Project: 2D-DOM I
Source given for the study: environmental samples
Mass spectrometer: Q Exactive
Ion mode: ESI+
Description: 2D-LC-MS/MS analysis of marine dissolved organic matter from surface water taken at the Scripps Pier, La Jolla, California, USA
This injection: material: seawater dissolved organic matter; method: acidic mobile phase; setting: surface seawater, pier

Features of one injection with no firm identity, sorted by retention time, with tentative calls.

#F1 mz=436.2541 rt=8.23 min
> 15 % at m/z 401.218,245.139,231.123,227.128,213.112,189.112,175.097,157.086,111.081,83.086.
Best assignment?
Tentative composition C20H38NO9+.
Peak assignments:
- 83.086 = C6H11+
- 111.081 = C7H11O+
- 157.086 = C8H13O3+
- 175.097 = C8H15O4+
- 189.112 = C9H17O4+
- 213.112 = C11H17O4+
- 227.128 = C12H19O4+
- 231.123 = C11H19O5+
- 245.139 = C12H21O5+
- 401.218 = C20H33O8+ (H2O + NH3 lost)

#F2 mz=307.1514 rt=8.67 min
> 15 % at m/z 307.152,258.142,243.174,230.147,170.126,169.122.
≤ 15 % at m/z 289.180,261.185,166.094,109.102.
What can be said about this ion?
Tentative composition C15H24NaO5+.

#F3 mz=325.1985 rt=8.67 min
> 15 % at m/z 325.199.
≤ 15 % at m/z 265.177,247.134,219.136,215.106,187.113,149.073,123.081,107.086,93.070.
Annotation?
Losses from the precursor: C2H4O2 to 265.177. Low-mass fragments fit 123.081 C8H11O+, 107.086 C8H11+, 93.070 C7H9+. Formula: undetermined. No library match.
